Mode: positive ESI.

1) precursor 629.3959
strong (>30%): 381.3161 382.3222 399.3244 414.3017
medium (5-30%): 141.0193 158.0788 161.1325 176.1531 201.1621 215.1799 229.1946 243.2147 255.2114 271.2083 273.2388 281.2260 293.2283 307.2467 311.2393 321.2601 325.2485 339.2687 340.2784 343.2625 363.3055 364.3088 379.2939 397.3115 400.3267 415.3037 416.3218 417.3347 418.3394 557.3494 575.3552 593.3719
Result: Ion formula probably C33H57O11+. tR 5.0 min.

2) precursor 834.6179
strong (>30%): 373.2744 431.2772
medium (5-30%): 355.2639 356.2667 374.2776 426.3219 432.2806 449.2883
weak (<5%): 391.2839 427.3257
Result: Ion formula probably C48H84NO10+. Likely class: Steroids and steroid derivatives. A better scan would help confirm this. (p = 0.88). tR 5.3 min.
Assigned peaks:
  449.2883 C26H41O6+
  431.2772 C26H39O5+
  426.3219 C24H44NO5+
  355.2639 C24H35O2+

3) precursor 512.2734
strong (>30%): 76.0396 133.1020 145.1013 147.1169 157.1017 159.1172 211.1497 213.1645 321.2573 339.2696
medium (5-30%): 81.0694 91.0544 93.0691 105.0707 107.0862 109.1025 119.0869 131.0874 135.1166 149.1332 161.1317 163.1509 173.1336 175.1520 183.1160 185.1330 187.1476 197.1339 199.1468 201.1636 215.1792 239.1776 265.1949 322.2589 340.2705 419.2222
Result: Ion formula probably C26H42NO7S+. Likely class: Steroids and steroid derivatives. (p = 0.67). tR 4.8 min.
Ranked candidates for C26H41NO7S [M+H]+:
  CC(CCC(=O)NCC(=O)O)C1CCC2C3CC=C4CC(OS(=O)(=O)O)CCC4(C)C3CCC12C, p=13%
  something else, p=87%
Assigned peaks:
  419.2222 C24H35O4S+ loss of C2H7NO3
  239.1776 C18H23+
  211.1497 C13H23S+
  201.1636 C15H21+
  199.1468 C15H19+
  197.1339 C12H21S+
  187.1476 C14H19+
  183.1160 C14H15+
  175.1520 C10H23S+
  161.1317 C12H17+
  159.1172 C12H15+
  157.1017 C12H13+
  149.1332 C11H17+
  147.1169 C11H15+
  145.1013 C11H13+
  135.1166 C10H15+
  131.0874 C7H15S+
  119.0869 C6H15S+
  109.1025 C8H13+
  107.0862 C8H11+
  105.0707 C8H9+
  93.0691 C7H9+
  91.0544 C7H7+
  81.0694 C6H9+
  76.0396 C2H6NO2+

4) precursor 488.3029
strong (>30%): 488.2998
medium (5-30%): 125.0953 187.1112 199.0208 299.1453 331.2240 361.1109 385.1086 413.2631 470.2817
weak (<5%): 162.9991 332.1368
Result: Tentatively glycocholic acid, CC(CCC(=O)NCC(=O)O)C1CCC2C3C(O)CC4CC(O)CCC4(C)C3CC(O)C12C or a related isomer (C26H43NO6, [M+Na]+). Likely class: Steroids and steroid derivatives. A better scan would help confirm this. (p = 0.61). tR 4.8 min.
Ranked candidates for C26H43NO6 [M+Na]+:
  glycocholic acid, CC(CCC(=O)NCC(=O)O)C1CCC2C3C(O)CC4CC(O)CCC4(C)C3CC(O)C12C, p=9%
  CC(CCC(=O)NCC(=O)O)C1CCC2C3CC(O)C4CC(O)CCC4(C)C3CC(O)C12C, p=6%
  CC(CCC(=O)O)C1CCC2C3C(O)CC4CC(OC(=O)CN)CCC4(C)C3CC(O)C12C, p=5%
  CC(CCC(=O)NCC(=O)O)C1CCC2C3(O)CCC4CC(O)CCC4(C)C3CC(O)C12C, p=3%
  glycohyocholic acid, CC(CCC(=O)NCC(=O)O)C1CCC2C3C(O)C(O)C4CC(O)CCC4(C)C3CCC12C, p=3%
  something else, p=74%
Assigned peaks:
  488.2998 precursor
  470.2817 C26H41NNaO5+ loss of H2O
  413.2631 C24H38NaO4+ loss of C2H5NO2
  187.1112 C13H15O+
  162.9991 C6H4NaO4+
  125.0953 C8H13O+

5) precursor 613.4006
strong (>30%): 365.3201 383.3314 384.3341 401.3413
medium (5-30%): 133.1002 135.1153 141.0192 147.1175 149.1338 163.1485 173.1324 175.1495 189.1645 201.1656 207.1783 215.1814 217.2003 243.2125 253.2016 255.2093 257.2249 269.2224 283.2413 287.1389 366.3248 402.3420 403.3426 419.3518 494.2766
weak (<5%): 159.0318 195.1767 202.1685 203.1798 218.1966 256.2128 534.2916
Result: Ion formula probably C33H57O10+. Likely class: Steroids and steroid derivatives. (p = 0.79). tR 5.3 min.
Assigned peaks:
  419.3518 C27H47O3+
  401.3413 C27H45O2+
  383.3314 C27H43O+
  287.1389 C21H19O+
  283.2413 C21H31+
  269.2224 C20H29+
  257.2249 C19H29+
  255.2093 C19H27+
  203.1798 C15H23+
  189.1645 C14H21+
  173.1324 C13H17+
  163.1485 C12H19+
  147.1175 C11H15+
  141.0192 C6H5O4+
  135.1153 C10H15+
  133.1002 C10H13+

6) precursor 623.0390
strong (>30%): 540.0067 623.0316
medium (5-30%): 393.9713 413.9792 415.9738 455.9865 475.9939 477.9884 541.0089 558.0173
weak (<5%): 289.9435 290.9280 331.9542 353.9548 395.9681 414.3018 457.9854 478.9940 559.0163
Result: Reads as inorganic or metal-containing ion. A better scan would help confirm this. (p = 0.75). tR 5.0 min.

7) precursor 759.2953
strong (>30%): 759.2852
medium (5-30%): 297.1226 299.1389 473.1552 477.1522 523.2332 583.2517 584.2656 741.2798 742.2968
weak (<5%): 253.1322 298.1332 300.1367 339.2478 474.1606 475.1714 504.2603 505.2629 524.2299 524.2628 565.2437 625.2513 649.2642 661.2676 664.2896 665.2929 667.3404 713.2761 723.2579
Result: Ion C39H43N4O12+, likely [M+H]+ of C39H42N4O12; structure open. Likely class: Tetrapyrroles and derivatives. A better scan would help confirm this. (p = 0.73). tR 4.8 min.
Assigned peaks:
  759.2852 precursor
  741.2798 C39H41N4O11+ loss of H2O
  723.2579 C39H39N4O10+ loss of 2 H2O
  713.2761 C38H41N4O10+ loss of CH2O2
  583.2517 C33H35N4O6+
  298.1332 C20H16N3+
  253.1322 C16H17N2O+

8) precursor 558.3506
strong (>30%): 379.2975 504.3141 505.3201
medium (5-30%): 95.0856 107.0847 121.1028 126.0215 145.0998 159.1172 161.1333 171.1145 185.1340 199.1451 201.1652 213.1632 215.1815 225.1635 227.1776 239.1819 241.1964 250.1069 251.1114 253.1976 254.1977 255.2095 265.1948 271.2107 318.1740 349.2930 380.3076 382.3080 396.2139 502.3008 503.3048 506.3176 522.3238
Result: Tentatively CC(CCCC(C)C1CCC2C3C(O)CC4CC(O)CCC4(C)C3CC(O)C12C)C(=O)NCCS(=O)(=O)O or a related isomer (C29H51NO7S, [M+H]+). Likely class: Steroids and steroid derivatives. (p = 0.50). tR 5.0 min.
Ranked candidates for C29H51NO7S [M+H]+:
  CC(CCCC(C)C1CCC2C3C(O)CC4CC(O)CCC4(C)C3CC(O)C12C)C(=O)NCCS(=O)(=O)O, p=36%
  something else, p=64%
Assigned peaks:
  522.3238 C29H48NO5S+ loss of 2 H2O
  504.3141 C29H46NO4S+ loss of 3 H2O
  318.1740 C15H28NO4S+
  271.2107 C16H31OS+
  255.2095 C19H27+
  253.1976 C16H29S+
  239.1819 C15H27S+
  227.1776 C17H23+
  215.1815 C13H27S+
  213.1632 C16H21+
  201.1652 C12H25S+
  199.1451 C15H19+
  185.1340 C11H21S+
  171.1145 C13H15+
  159.1172 C12H15+
  145.0998 C11H13+
  126.0215 C2H8NO3S+
  107.0847 C8H11+
  95.0856 C7H11+

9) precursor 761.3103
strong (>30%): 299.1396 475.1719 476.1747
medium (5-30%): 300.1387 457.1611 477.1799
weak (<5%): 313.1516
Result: Tentatively C=CC1=C(C)C(=Cc2[nH]c(Cc3[nH]c(C=C4NC(=O)C(C)=C4C=C)c(C)c3CCC(=O)O)c(CCC(=O)OC3C(O)OC(C(=O)O)C(O)C3O)c2C)NC1=O or a related isomer (C39H44N4O12, [M+H]+). Likely class: Tetrapyrroles and derivatives. (p = 0.52). tR 5.5 min.
Ranked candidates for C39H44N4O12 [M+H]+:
  Bilirubin glucuronide, C=CC1=C(C)C(=Cc2[nH]c(Cc3[nH]c(C=C4NC(=O)C(C)=C4C=C)c(C)c3CCC(=O)O)c(CCC(=O)OC3OC(C(=O)O)C(O)C(O)C3O)c2C)NC1=O, p=22%
  mono(glucosyluronic acid)bilirubin, C=CC1=C(C)C(=Cc2[nH]c(Cc3[nH]c(C=C4NC(=O)C(C)=C4C=C)c(C)c3CCC(=O)OC3OC(C(=O)O)C(O)C(O)C3O)c(CCC(=O)O)c2C)NC1=O, p=13%
  C=CC1=C(C)C(=Cc2[nH]c(Cc3[nH]c(C=C4NC(=O)C(C)=C4C=C)c(C)c3CCC(=O)O)c(CCC(=O)OC3C(O)OC(C(=O)O)C(O)C3O)c2C)NC1=O, p=12%
  C=CC1=C(C)C(=Cc2[nH]c(Cc3[nH]c(C=C4NC(=O)C(C)=C4C=C)c(C)c3CCC(=O)OC3C(O)C(O)OC(C(=O)O)C3O)c(CCC(=O)O)c2C)NC1=O, p=4%
  C=CC1=C(C)C(=Cc2[nH]c(Cc3[nH]c(C=C4NC(=O)C(C)=C4C=C)c(C)c3CCC(=O)O)c(CCC(=O)OC3C(O)C(O)OC(C(=O)O)C3O)c2C)NC1=O, p=3%
  something else, p=46%

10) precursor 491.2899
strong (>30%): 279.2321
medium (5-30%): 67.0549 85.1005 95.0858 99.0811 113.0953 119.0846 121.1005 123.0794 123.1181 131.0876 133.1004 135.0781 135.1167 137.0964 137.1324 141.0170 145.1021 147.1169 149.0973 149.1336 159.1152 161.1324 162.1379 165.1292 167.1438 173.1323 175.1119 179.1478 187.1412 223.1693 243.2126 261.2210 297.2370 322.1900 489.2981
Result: Ion C24H43O10+, likely [M+H]+ of C24H42O10; structure open. Likely class: Fatty Acyls. A better scan would help confirm this. (p = 0.88). tR 5.0 min.
Ranked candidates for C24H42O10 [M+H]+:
  12-Hydroxy-13-O-glucuronoside-octadec-9Z-enoate, CCCCCC(O)C(CC=CCCCCCCCC(=O)O)OC1OC(C(=O)O)C(O)C(O)C1O, p=9%
  12-O-Glucuronoside-13-hydroxyoctadec-9Z-enoate, CCCCCC(OC1OC(C(=O)O)C(O)C(O)C1O)C(O)CC=CCCCCCCCC(=O)O, p=9%
  9-Hydroxy-10-O-glucuronoside-12Z-octadecenoate, CCCCCC=CCC(OC1OC(C(=O)O)C(O)C(O)C1O)C(O)CCCCCCCC(=O)O, p=8%
  10-Hydroxy-octadec-12Z-enoate-9-glucuronide, CCCCCC=CCC(O)C(CCCCCCCC(=O)O)OC1OC(C(=O)O)C(O)C(O)C1O, p=4%
  something else, p=70%
Assigned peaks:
  279.2321 C18H31O2+
  261.2210 C18H29O+
  223.1693 C14H23O2+
  175.1119 C12H15O+
  173.1323 C13H17+
  167.1438 C11H19O+
  161.1324 C12H17+
  159.1152 C12H15+
  147.1169 C11H15+
  145.1021 C11H13+
  141.0170 C6H5O4+
  137.1324 C10H17+
  137.0964 C9H13O+
  135.1167 C10H15+
  135.0781 C9H11O+
  133.1004 C10H13+
  123.0794 C8H11O+
  121.1005 C9H13+
  119.0846 C9H11+
  113.0953 C7H13O+
  99.0811 C6H11O+
  95.0858 C7H11+
  85.1005 C6H13+
  67.0549 C5H7+

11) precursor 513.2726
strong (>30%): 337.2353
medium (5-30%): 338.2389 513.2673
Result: Ion C24H42NaO10+, likely [M+Na]+ of C24H42O10; structure open. Likely class: Fatty Acyls. (p = 0.78). tR 5.0 min.
Ranked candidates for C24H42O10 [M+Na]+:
  10-Hydroxy-octadec-12Z-enoate-9-glucuronide, CCCCCC=CCC(O)C(CCCCCCCC(=O)O)OC1OC(C(=O)O)C(O)C(O)C1O, p=9%
  9-Hydroxy-10-O-glucuronoside-12Z-octadecenoate, CCCCCC=CCC(OC1OC(C(=O)O)C(O)C(O)C1O)C(O)CCCCCCCC(=O)O, p=7%
  12-Hydroxy-13-O-glucuronoside-octadec-9Z-enoate, CCCCCC(O)C(CC=CCCCCCCCC(=O)O)OC1OC(C(=O)O)C(O)C(O)C1O, p=6%
  12-O-Glucuronoside-13-hydroxyoctadec-9Z-enoate, CCCCCC(OC1OC(C(=O)O)C(O)C(O)C1O)C(O)CC=CCCCCCCCC(=O)O, p=6%
  something else, p=72%

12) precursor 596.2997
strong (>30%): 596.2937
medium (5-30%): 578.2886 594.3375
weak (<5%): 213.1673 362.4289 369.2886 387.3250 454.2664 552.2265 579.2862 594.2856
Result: Ion formula probably C29H51KNO7S+. This ion alone may not settle the call. tR 5.1 min.

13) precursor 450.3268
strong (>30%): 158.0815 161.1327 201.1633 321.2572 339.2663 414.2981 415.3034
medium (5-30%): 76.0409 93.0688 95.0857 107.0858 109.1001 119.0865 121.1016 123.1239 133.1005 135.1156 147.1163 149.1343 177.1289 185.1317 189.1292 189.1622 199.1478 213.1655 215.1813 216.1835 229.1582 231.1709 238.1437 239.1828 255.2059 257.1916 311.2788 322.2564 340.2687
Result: Likely Glycoursodeoxycholic acid, CC(CCC(=O)NCC(=O)O)C1CCC2C3C(O)CC4CC(O)CCC4(C)C3CCC12C (C26H43NO5, [M+H]+). Likely class: Steroids and steroid derivatives. (p = 0.82). tR 5.3 min.
Ranked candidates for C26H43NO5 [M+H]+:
  Glycoursodeoxycholic acid, CC(CCC(=O)NCC(=O)O)C1CCC2C3C(O)CC4CC(O)CCC4(C)C3CCC12C, p=82%
  glycodeoxycholic acid, CC(CCC(=O)NCC(=O)O)C1CCC2C3CCC4CC(O)CCC4(C)C3CC(O)C12C, p=3%
  something else, p=15%
Assigned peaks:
  414.2981 C26H40NO3+ loss of 2 H2O
  339.2663 C24H35O+
  322.2564 C16H36NO5+
  321.2572 C24H33+
  257.1916 C18H25O+
  238.1437 C13H20NO3+
  231.1709 C16H23O+
  229.1582 C16H21O+
  201.1633 C15H21+
  199.1478 C15H19+
  189.1622 C14H21+
  185.1317 C14H17+
  161.1327 C12H17+
  158.0815 C7H12NO3+ (piece *C(C)CCC(=O)NCC(=O)O)
  147.1163 C11H15+
  135.1156 C10H15+
  133.1005 C10H13+
  121.1016 C9H13+
  119.0865 C9H11+
  109.1001 C8H13+
  107.0858 C8H11+
  95.0857 C7H11+
  93.0688 C7H9+

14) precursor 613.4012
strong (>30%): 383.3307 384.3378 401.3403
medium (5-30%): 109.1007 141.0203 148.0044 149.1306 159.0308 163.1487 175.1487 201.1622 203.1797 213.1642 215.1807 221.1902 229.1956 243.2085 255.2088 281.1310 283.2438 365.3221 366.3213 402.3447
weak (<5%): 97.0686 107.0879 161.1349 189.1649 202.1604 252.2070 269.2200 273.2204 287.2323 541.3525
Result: Tentatively cholestane-3,7,12,25-tetrol-3-glucuronide, CC(CCCC(C)(C)O)C1CCC2C3C(O)CC4CC(OC5OC(C(=O)O)C(O)C(O)C5O)CCC4(C)C3CC(O)C12C or a related isomer (C33H56O10, [M+H]+). Likely class: Steroids and steroid derivatives. (p = 0.51). tR 5.3 min.
Ranked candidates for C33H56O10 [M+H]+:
  cholestane-3,7,12,25-tetrol-3-glucuronide, CC(CCCC(C)(C)O)C1CCC2C3C(O)CC4CC(OC5OC(C(=O)O)C(O)C(O)C5O)CCC4(C)C3CC(O)C12C, p=19%
  something else, p=81%
Assigned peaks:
  401.3403 C27H45O2+
  383.3307 C27H43O+
  287.2323 C20H31O+
  283.2438 C21H31+
  281.1310 C22H17+
  273.2204 C19H29O+
  255.2088 C19H27+
  243.2085 C18H27+
  229.1956 C17H25+
  221.1902 C15H25O+
  215.1807 C16H23+
  213.1642 C16H21+
  203.1797 C15H23+
  201.1622 C15H21+
  189.1649 C14H21+
  175.1487 C13H19+
  163.1487 C12H19+
  149.1306 C11H17+
  109.1007 C8H13+

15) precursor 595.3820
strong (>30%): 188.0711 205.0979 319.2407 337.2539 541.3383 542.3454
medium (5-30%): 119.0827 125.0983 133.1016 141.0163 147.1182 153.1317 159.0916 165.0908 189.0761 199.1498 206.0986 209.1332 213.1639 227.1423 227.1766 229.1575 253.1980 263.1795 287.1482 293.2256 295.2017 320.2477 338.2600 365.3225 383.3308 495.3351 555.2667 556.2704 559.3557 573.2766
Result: Tentatively Trp-CA, CC(CCC(=O)NC(Cc1c[nH]c2ccccc12)C(=O)O)C1CCC2C3C(O)CC4CC(O)CCC4(C)C3CC(O)C12C (C35H50N2O6, [M+H]+). Likely class: Steroids and steroid derivatives. A better scan would help confirm this. (p = 0.65). tR 5.5 min.
Ranked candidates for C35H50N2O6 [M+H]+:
  Trp-CA, CC(CCC(=O)NC(Cc1c[nH]c2ccccc12)C(=O)O)C1CCC2C3C(O)CC4CC(O)CCC4(C)C3CC(O)C12C, p=65%
  something else, p=35%
Assigned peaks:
  559.3557 C35H47N2O4+ loss of 2 H2O
  542.3454 C32H48NO6+ loss of C3H3N
  541.3383 C35H45N2O3+ loss of 3 H2O
  383.3308 C27H43O+
  365.3225 C27H41+
  319.2407 C24H31+
  293.2256 C22H29+
  287.1482 C14H23O6+
  263.1795 C20H23+
  229.1575 C16H21O+
  227.1423 C16H19O+
  213.1639 C16H21+
  209.1332 C16H17+
  188.0711 C11H10NO2+
  165.0908 C10H13O2+
  159.0916 C10H11N2+
  141.0163 C6H5O4+
  133.1016 C10H13+
  119.0827 C4H11N2O2+

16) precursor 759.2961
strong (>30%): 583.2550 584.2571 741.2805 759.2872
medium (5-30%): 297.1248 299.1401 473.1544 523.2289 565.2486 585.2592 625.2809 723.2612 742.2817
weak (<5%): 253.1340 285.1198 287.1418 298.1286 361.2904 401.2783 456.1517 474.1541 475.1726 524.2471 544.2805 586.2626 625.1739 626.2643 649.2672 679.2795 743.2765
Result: Ion C39H43N4O12+, likely [M+H]+ of C39H42N4O12; structure open. Likely class: Tetrapyrroles and derivatives. (p = 0.78). tR 4.8 min.
Assigned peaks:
  759.2872 precursor
  741.2805 C39H41N4O11+ loss of H2O
  723.2612 C39H39N4O10+ loss of 2 H2O

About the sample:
Source: Homo sapiens
MS platform: maXis
Preparation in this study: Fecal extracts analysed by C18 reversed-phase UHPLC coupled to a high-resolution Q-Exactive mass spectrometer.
Clinical group: Crohn's disease
Material: feces
Title: IBD Severity Part 2 Human Samples
